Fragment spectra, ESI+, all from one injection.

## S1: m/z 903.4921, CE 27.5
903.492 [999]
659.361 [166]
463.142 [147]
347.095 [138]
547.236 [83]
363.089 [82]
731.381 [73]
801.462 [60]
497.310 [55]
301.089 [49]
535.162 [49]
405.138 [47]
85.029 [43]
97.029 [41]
By mass alone: 85.029 C4H5O2+.

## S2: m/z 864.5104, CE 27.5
85.029 [999] = C4H5O2+
71.050 [519] = C4H7O+
129.055 [368] = C6H9O3+
147.065 [222] = C6H11O4+
97.029 [197] = C5H5O2+
145.101 [187] = C11H13+
83.050 [180] = C5H7O+
115.039 [166] = C5H7O3+
111.044 [138] = C6H7O2+
389.322 [114] = C29H41+
69.034 [113] = C4H5O+
279.108 [108] = C11H19O8+
73.029 [87] = C3H5O2+
243.086 [86] = C11H15O6+
Tentative composition C46H74NO14+.

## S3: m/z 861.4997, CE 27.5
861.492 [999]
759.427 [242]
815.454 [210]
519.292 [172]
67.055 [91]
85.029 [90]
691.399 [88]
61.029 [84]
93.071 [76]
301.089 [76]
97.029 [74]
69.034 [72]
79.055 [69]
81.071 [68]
By mass alone: 97.029 C5H5O2+, 93.071 C7H9+, 85.029 C4H5O2+.

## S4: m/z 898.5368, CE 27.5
301.165 [999] = C15H25O6+
539.395 [666] = C31H55O7+
313.274 [651] = C19H37O3+
129.055 [212] = C6H9O3+
81.071 [141] = C6H9+
71.086 [137] = C5H11+
67.055 [135] = C5H7+
95.086 [131] = C7H11+
85.029 [113] = C4H5O2+
157.086 [99] = C8H13O3+
79.055 [89] = C6H7+
97.102 [84] = C7H13+
227.128 [83] = C12H19O4+
85.102 [82] = C6H13+
Likely formula C43H76O18 ([M+NH4]+, ion C43H80NO18+).

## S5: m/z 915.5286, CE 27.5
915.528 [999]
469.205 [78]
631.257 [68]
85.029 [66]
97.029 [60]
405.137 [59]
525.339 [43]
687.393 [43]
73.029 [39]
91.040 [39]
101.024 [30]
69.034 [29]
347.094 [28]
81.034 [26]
By mass alone: 101.024 C4H5O3+, 97.029 C5H5O2+, 91.040 C3H7O3+.

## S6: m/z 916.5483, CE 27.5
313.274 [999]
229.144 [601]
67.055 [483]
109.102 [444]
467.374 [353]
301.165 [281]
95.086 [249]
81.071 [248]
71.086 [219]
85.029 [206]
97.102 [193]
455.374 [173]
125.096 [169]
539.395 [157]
By mass alone: 125.096 C8H13O+, 109.102 C8H13+, 97.102 C7H13+, 95.086 C7H11+.

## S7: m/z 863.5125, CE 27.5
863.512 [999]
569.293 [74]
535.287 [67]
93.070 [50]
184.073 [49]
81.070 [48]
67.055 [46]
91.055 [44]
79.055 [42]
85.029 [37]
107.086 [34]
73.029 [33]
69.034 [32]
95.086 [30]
By mass alone: 107.086 C8H11+, 95.086 C7H11+, 93.070 C7H9+, 91.055 C7H7+, 81.070 C6H9+.

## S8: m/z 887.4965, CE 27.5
887.497 [999] = C43H76NaO17+ (precursor)
85.029 [80] = C4H5O2+
659.361 [78]
97.029 [73] = C5H5O2+
405.137 [64] = C15H26NaO11+
497.309 [64] = C25H46NaO8+
91.040 [50] = C3H7O3+
73.029 [44] = C3H5O2+
469.206 [44] = C21H34NaO10+
69.034 [37] = C4H5O+
631.257 [35] = C27H44NaO15+
127.039 [27] = C6H7O3+
81.071 [26] = C6H9+
81.034 [25] = C5H5O+
Likely formula C43H76O17 ([M+Na]+, ion C43H76NaO17+).

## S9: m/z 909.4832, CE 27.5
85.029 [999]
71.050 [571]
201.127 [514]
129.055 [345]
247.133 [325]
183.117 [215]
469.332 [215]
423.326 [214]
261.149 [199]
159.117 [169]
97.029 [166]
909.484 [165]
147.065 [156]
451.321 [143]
By mass alone: 159.117 C12H15+, 129.055 C6H9O3+, 97.029 C5H5O2+, 85.029 C4H5O2+.

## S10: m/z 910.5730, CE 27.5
551.431 [999] = C33H59O6+
285.170 [611] = C15H25O5+
341.305 [601] = C21H41O3+
211.133 [440] = C12H19O3+
81.034 [319] = C5H5O+
193.122 [259] = C12H17O2+
85.029 [204] = C4H5O2+
81.071 [202] = C6H9+
83.086 [173] = C6H11+
267.159 [171] = C15H23O4+
91.055 [167] = C7H7+
95.086 [159] = C7H11+
67.055 [145] = C5H7+
95.050 [141] = C6H7O+
Likely formula C45H80O17 ([M+NH4]+, ion C45H84NO17+).

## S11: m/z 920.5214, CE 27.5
301.165 [999] = C15H25O6+
335.258 [640] = C21H35O3+
561.379 [527] = C33H53O7+
67.055 [501] = C5H7+
81.071 [457] = C6H9+
93.070 [410] = C7H9+
79.055 [361] = C6H7+
95.086 [317] = C7H11+
129.055 [287] = C6H9O3+
91.055 [261] = C7H7+
107.086 [256] = C8H11+
105.070 [185] = C8H9+
85.029 [169] = C4H5O2+
157.086 [165] = C8H13O3+
Tentative composition C45H78NO18+.

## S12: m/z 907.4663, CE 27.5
907.466 [999] = C45H72NaO17+ (precursor)
97.029 [70] = C5H5O2+
85.029 [69] = C4H5O2+
681.346 [65] = C33H54NaO13+
405.137 [51] = C15H26NaO11+
519.292 [46]
73.029 [42] = C3H5O2+
91.040 [42] = C3H7O3+
69.034 [39] = C4H5O+
467.188 [35]
81.071 [33] = C6H9+
93.071 [31] = C7H9+
629.242 [29] = C27H42NaO15+
67.055 [27] = C5H7+
Likely formula C45H72O17 ([M+Na]+, ion C45H72NaO17+).

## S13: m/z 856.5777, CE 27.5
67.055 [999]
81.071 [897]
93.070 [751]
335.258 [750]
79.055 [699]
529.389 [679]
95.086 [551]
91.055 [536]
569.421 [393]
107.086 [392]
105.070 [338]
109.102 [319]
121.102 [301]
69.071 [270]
By mass alone: 121.102 C9H13+, 109.102 C8H13+, 107.086 C8H11+, 105.070 C8H9+, 95.086 C7H11+, 93.070 C7H9+, 91.055 C7H7+.

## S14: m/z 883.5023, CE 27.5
883.503 [999] = C44H76NaO16+ (precursor)
465.210 [87] = C22H34NaO9+
627.264 [68] = C28H44NaO14+
405.137 [54] = C15H26NaO11+
85.029 [53] = C4H5O2+
97.029 [52] = C5H5O2+
497.309 [47] = C25H46NaO8+
73.029 [39] = C3H5O2+
659.361 [39] = C31H56NaO13+
69.034 [38] = C4H5O+
91.039 [35] = C3H7O3+
81.071 [33] = C6H9+
81.034 [23] = C5H5O+
95.086 [23] = C7H11+
Likely formula C44H76O16 ([M+Na]+, ion C44H76NaO16+).

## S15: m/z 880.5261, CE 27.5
521.384 [999] = C31H53O6+
313.274 [945] = C19H37O3+
283.154 [880] = C15H23O5+
163.112 [198] = C11H15O+
95.086 [179] = C7H11+
71.086 [178] = C5H11+
81.071 [159] = C6H9+
93.070 [147] = C7H9+
85.029 [122] = C4H5O2+
85.102 [114] = C6H13+
135.117 [113] = C10H15+
83.086 [111] = C6H11+
145.101 [104] = C11H13+
67.055 [98] = C5H7+
Likely formula C43H74O17 ([M+NH4]+, ion C43H78NO17+).

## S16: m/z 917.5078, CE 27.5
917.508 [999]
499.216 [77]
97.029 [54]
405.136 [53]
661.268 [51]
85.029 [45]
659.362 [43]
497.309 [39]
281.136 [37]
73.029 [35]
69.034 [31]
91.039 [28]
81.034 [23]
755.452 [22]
By mass alone: 97.029 C5H5O2+, 91.039 C3H7O3+, 85.029 C4H5O2+.

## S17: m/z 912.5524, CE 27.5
521.384 [999] = C31H53O6+
313.274 [816] = C19H37O3+
553.410 [700] = C32H57O7+
315.180 [450] = C16H27O6+
241.143 [276] = C13H21O4+
95.086 [260] = C7H11+
163.112 [260] = C11H15O+
81.071 [255] = C6H9+
283.154 [240] = C15H23O5+
81.034 [226] = C5H5O+
71.086 [221] = C5H11+
79.055 [207] = C6H7+
111.044 [196] = C6H7O2+
67.055 [191] = C5H7+
Likely formula C44H78O18 ([M+NH4]+, ion C44H82NO18+).

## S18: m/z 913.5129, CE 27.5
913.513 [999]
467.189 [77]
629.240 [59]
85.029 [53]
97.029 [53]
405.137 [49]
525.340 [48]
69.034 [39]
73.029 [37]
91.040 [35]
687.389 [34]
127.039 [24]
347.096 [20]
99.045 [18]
By mass alone: 127.039 C6H7O3+, 97.029 C5H5O2+, 91.040 C3H7O3+, 85.029 C4H5O2+.

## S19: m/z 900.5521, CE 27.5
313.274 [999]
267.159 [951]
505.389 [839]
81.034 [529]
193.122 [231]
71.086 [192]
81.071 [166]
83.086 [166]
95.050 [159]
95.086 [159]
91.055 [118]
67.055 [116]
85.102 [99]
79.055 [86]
By mass alone: 95.086 C7H11+, 95.050 C6H7O+, 91.055 C7H7+, 85.102 C6H13+, 81.071 C6H9+.

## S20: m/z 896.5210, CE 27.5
299.149 [999] = C15H23O6+
313.274 [778] = C19H37O3+
537.379 [569] = C31H53O7+
133.101 [254] = C10H13+
81.071 [145] = C6H9+
161.096 [139] = C11H13O+
71.086 [138] = C5H11+
95.086 [133] = C7H11+
99.008 [119] = C4H3O3+
83.086 [116] = C6H11+
91.055 [110] = C7H7+
85.029 [90] = C4H5O2+
67.055 [89] = C5H7+
105.070 [89] = C8H9+
Likely formula C43H74O18 ([M+NH4]+, ion C43H78NO18+).

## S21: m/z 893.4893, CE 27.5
731.436 [999] = C41H63O11+ (C6H10O5 lost)
85.029 [659] = C4H5O2+
71.050 [357] = C4H7O+
185.133 [308] = C14H17+
231.138 [222] = C15H19O2+
435.326 [140] = C30H43O2+
129.055 [133] = C6H9O3+
187.148 [102] = C14H19+
97.029 [101] = C5H5O2+
69.034 [96] = C4H5O+
95.086 [75] = C7H11+
149.133 [61] = C11H17+
199.148 [60] = C15H19+
109.101 [58] = C8H13+
Tentative composition C47H73O16+.

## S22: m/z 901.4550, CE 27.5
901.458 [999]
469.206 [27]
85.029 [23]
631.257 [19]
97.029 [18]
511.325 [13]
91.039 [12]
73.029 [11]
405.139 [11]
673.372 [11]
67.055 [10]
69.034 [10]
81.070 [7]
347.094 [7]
By mass alone: 97.029 C5H5O2+, 91.039 C3H7O3+, 85.029 C4H5O2+, 81.070 C6H9+.

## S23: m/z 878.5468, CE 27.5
519.405 [999] = C32H55O5+
281.175 [480] = C16H25O4+
313.274 [366] = C19H37O3+
93.070 [294] = C7H9+
79.055 [283] = C6H7+
67.055 [229] = C5H7+
91.055 [196] = C7H7+
81.071 [184] = C6H9+
95.086 [171] = C7H11+
105.070 [164] = C8H9+
207.138 [153] = C13H19O2+
147.117 [141] = C11H15+
71.086 [116] = C5H11+
171.117 [98] = C13H15+
Likely formula C44H76O16 ([M+NH4]+, ion C44H80NO16+).

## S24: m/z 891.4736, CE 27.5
85.029 [999] = C4H5O2+
451.321 [753] = C30H43O3+
433.310 [627] = C30H41O2+
71.050 [584] = C4H7O+
129.055 [266] = C6H9O3+
107.086 [235] = C8H11+
119.086 [234] = C9H11+
257.154 [226] = C17H21O2+
253.195 [219] = C19H25+
97.029 [179] = C5H5O2+
95.086 [166] = C7H11+
105.070 [150] = C8H9+
145.101 [148] = C11H13+
93.071 [147] = C7H9+
Tentative composition C47H71O16+.

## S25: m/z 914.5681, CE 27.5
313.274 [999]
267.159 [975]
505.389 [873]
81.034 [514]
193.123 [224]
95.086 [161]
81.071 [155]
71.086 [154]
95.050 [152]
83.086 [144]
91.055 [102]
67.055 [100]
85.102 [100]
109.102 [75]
By mass alone: 109.102 C8H13+, 95.086 C7H11+, 95.050 C6H7O+, 91.055 C7H7+.

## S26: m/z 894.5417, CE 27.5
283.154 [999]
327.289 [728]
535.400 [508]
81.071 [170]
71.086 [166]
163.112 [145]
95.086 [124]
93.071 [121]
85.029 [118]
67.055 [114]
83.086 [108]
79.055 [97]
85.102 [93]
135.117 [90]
By mass alone: 163.112 C11H15O+, 135.117 C10H15+, 95.086 C7H11+, 85.102 C6H13+, 85.029 C4H5O2+, 79.055 C6H7+.

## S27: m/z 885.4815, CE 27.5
885.482 [999] = C43H74NaO17+ (precursor)
85.029 [67] = C4H5O2+
97.029 [66] = C5H5O2+
659.360 [59]
467.190 [56] = C21H32NaO10+
497.309 [51] = C25H46NaO8+
405.137 [48] = C15H26NaO11+
73.029 [45] = C3H5O2+
91.040 [43] = C3H7O3+
629.244 [36] = C27H42NaO15+
69.034 [34] = C4H5O+
71.086 [31] = C5H11+
81.034 [28] = C5H5O+
347.094 [28]
Likely formula C43H74O17 ([M+Na]+, ion C43H74NaO17+).

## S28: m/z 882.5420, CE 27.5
523.399 [999] = C31H55O6+
313.274 [632] = C19H37O3+
285.170 [623] = C15H25O5+
211.133 [450] = C12H19O3+
81.034 [352] = C5H5O+
193.122 [302] = C12H17O2+
85.029 [235] = C4H5O2+
81.071 [210] = C6H9+
83.086 [198] = C6H11+
91.055 [172] = C7H7+
267.159 [169] = C15H23O4+
71.086 [161] = C5H11+
67.055 [160] = C5H7+
95.086 [158] = C7H11+
Likely formula C43H76O17 ([M+NH4]+, ion C43H80NO17+).

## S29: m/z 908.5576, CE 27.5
283.154 [999] = C15H23O5+
341.305 [719] = C21H41O3+
549.415 [519] = C33H57O6+
163.112 [148] = C11H15O+
71.086 [146] = C5H11+
81.071 [145] = C6H9+
95.086 [131] = C7H11+
93.070 [123] = C7H9+
85.029 [111] = C4H5O2+
83.086 [103] = C6H11+
67.055 [98] = C5H7+
145.101 [97] = C11H13+
79.055 [94] = C6H7+
85.102 [79] = C6H13+
Likely formula C45H78O17 ([M+NH4]+, ion C45H82NO17+).

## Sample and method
Species named by the depositors: Ilex latifolia
Acquired on: Q Exactive
Dataset: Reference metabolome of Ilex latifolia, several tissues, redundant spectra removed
